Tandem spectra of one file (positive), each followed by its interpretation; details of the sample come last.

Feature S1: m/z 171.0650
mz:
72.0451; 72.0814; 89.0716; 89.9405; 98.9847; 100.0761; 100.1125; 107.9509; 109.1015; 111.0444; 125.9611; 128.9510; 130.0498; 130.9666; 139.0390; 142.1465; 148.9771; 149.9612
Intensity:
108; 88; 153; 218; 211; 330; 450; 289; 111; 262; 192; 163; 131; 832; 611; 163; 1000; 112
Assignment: Ion C8H11O4+, likely [M+H]+ of C8H10O4; structure open. Some main peaks are unassigned, so the spectrum may be mixed. Retention 0.5 min.

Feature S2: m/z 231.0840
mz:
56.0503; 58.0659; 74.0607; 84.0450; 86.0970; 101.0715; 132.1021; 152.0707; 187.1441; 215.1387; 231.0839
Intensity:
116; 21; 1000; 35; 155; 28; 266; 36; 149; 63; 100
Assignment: No annotation. Retention 0.6 min.

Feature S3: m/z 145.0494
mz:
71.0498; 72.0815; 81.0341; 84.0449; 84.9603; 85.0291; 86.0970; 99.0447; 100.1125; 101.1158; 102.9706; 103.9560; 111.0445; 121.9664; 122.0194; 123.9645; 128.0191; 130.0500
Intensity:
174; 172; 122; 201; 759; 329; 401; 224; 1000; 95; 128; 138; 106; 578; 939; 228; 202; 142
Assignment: Precursor loses CH2O2 to 99.0447, C2H4O2 to 85.0291, CH2O2 + H2O to 81.0341, C2H2O3 to 71.0498. Small ions: 111.0445 C6H7O2+, 99.0447 C5H7O2+, 85.0291 C4H5O2+, 84.0449 C4H6NO+. Possible markers: 84.0449 (glutamate or glutamine fragment). Retention 0.9 min.

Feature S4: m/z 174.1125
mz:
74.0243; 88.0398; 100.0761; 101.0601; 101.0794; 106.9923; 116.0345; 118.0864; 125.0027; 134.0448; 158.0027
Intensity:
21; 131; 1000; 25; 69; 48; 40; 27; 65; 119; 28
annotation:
-; C3H6NO2+ loss of C5H10O; C5H10NO+ loss of C3H6O2; -; -; -; C4H6NO3+ loss of C4H10; -; -; -; -
Assignment: Ion C8H16NO3+, likely [M+H]+ of C8H15NO3; structure open. Confidence 0.84. Retention 1.0 min.

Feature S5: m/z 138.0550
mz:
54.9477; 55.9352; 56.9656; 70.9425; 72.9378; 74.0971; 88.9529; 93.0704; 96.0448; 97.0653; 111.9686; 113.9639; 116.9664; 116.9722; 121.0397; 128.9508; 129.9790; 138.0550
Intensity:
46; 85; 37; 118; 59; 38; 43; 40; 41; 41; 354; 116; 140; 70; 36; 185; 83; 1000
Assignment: Best ion formula, uncertain: C7H8NO2+. The call may need more than this one scan. Retention 1.1 min.

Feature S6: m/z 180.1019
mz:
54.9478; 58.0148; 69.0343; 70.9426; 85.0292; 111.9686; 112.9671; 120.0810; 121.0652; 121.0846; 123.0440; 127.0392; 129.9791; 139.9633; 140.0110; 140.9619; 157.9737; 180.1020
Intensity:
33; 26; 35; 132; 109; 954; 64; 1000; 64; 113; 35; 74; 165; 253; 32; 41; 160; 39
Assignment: Best structure, with high confidence: Methyl l-phenylalaninate, COC(=O)C(N)Cc1ccccc1 (C10H13NO2, [M+H]+). Some main peaks are unassigned, so the spectrum may be mixed. Retention 1.5 min.

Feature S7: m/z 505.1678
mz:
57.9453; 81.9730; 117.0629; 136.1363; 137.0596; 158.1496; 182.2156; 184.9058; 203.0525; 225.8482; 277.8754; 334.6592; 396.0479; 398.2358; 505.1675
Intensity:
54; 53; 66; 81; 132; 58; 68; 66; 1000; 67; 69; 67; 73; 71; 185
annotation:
-; -; -; -; C8H9O2+; -; -; -; C6H12NaO6+; -; -; -; -; -; C23H30NaO11+ precursor
Assignment: Best ion formula, uncertain: C23H30NaO11+. Confidence 0.67. Retention 2.1 min.
Candidates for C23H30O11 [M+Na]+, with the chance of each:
- Hovetrichoside A, COc1cc(C(CO)C(OC2OC(CO)C(O)C(O)C2O)c2ccc(O)c(OC)c2)ccc1O, p=0.14
- none of these, p=0.86

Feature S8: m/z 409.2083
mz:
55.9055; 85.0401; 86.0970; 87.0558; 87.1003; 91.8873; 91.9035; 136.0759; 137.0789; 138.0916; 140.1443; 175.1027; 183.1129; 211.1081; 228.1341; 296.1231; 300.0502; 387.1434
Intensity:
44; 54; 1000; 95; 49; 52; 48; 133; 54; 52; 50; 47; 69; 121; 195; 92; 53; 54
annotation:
-; C3H5N2O+; C5H12N+; C3H7N2O+; -; -; -; C8H10NO+; -; C8H12NO+; C9H18N+; -; C9H15N2O2+; C10H15N2O3+; C10H18N3O3+; -; -; -
Assignment: Best ion formula, uncertain: C19H29N4O6+. Confidence 0.82. Retention 2.1 min.
Candidates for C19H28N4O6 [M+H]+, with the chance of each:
- Leu-Asn-Tyr, CC(C)CC(N)C(=O)NC(CC(N)=O)C(=O)NC(Cc1ccc(O)cc1)C(=O)O, p=0.10
- Leu-Tyr-Asn, CC(C)CC(N)C(=O)NC(Cc1ccc(O)cc1)C(=O)NC(CC(N)=O)C(=O)O, p=0.06
- Ile-Asn-Tyr, CCC(C)C(N)C(=O)NC(CC(N)=O)C(=O)NC(Cc1ccc(O)cc1)C(=O)O, p=0.06
- none of these, p=0.78

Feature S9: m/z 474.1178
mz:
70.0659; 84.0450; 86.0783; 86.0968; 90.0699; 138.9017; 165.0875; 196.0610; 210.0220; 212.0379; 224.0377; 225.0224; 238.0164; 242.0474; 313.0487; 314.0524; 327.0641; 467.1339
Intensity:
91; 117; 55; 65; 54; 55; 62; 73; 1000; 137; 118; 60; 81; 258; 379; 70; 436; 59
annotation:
C4H8N+; C4H6NO+; -; C5H12N+; -; -; C5H13N2O4+; C9H10NO4+; C9H8NO3S+; C9H10NO3S+; C10H10NO3S+; C10H9O4S+; C10H8NO4S+; -; C12H13N2O6S+; -; -; -
Assignment: Best ion formula, uncertain: C18H24N3O10S+. Confidence 0.82. Retention 2.1 min.

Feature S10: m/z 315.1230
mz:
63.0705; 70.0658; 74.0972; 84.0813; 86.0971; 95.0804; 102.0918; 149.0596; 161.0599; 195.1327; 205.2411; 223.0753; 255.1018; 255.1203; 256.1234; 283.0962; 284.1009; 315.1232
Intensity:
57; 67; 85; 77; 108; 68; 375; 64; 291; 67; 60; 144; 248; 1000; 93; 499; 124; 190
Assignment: Precursor loses CH4O to 283.0962, C2H4O2 to 255.1018. Small ions: 102.0918 C5H12NO+, 86.0971 C5H12N+, 84.0813 C5H10N+. Retention 2.2 min.

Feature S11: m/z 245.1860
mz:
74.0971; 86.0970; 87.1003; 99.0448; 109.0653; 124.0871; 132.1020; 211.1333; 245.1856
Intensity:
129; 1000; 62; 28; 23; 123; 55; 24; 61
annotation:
C4H12N+; C5H12N+; -; -; -; -; C6H14NO2+; -; C12H25N2O3+ precursor
Assignment: Tentatively Leucylleucine, CC(C)CC(N)C(=O)NC(CC(C)C)C(=O)O or a related isomer (C12H24N2O3, [M+H]+). Likely class: Carboxylic acids and derivatives. Confidence 0.50. Retention 2.3 min.
Candidates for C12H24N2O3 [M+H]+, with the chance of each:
- Leucylleucine, CC(C)CC(N)C(=O)NC(CC(C)C)C(=O)O, p=0.50
- H-Leu-Ile-OH, CCC(C)C(NC(=O)C(N)CC(C)C)C(=O)O, p=0.05
- H-Ile-Leu-OH, CCC(C)C(N)C(=O)NC(CC(C)C)C(=O)O, p=0.04
- Isoleucylisoleucine, CCC(C)C(N)C(=O)NC(C(=O)O)C(C)CC, p=0.03
- none of these, p=0.38

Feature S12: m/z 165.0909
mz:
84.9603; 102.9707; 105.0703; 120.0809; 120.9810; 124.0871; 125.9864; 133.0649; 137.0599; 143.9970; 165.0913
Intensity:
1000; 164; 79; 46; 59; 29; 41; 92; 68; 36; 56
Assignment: Composition C10H13O2+; not identified further. A better scan would help confirm this. Some main peaks are unassigned, so the spectrum may be mixed. Retention 2.4 min.

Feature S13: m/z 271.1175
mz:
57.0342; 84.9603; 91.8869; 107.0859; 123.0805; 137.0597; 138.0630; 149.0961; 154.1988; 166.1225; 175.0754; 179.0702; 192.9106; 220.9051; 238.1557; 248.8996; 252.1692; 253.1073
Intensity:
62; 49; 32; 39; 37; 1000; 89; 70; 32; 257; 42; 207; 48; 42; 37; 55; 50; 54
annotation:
C3H5O+; -; -; -; -; C8H9O2+; -; C10H13O+; -; -; C11H11O2+ loss of C2H8O4; C10H11O3+ loss of C3H8O3; -; -; -; -; -; C13H17O5+ loss of H2O
Assignment: Ion C13H19O6+, likely [M+H]+ of C13H18O6; structure open. Confidence 0.71. Retention 2.5 min.

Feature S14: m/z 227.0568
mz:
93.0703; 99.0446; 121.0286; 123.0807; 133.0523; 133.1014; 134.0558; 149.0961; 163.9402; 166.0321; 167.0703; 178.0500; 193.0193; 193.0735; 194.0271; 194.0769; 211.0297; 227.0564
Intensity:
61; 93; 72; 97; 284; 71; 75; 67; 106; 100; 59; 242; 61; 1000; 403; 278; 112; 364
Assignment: Small ions: 123.0807 C8H11O+, 99.0446 C5H7O2+, 93.0703 C7H9+. Retention 2.6 min.

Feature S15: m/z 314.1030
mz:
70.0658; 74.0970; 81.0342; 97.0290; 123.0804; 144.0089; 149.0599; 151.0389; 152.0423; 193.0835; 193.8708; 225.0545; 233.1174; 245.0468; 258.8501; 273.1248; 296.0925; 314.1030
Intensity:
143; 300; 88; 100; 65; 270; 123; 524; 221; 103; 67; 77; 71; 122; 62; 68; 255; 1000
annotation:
C4H8N+; C4H12N+; C5H5O+; C5H5O2+; C8H11O+; -; C9H9O2+; C8H7O3+; -; C9H14NaO3+; -; -; -; C8H14NaO5S+ loss of C4H7N; -; -; C12H19NNaO4S+ loss of H2O; C12H21NNaO5S+ precursor
Assignment: Ion C12H21NNaO5S+, likely [M+Na]+ of C12H21NO5S; structure open. Likely class: Carboxylic acids and derivatives. A better scan would help confirm this. Confidence 0.89. Retention 2.8 min.

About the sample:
Species: Homo sapiens
Acquired on: Q Exactive
Study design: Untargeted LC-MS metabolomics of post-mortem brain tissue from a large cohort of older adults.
Sample: material: brain tissue
Project: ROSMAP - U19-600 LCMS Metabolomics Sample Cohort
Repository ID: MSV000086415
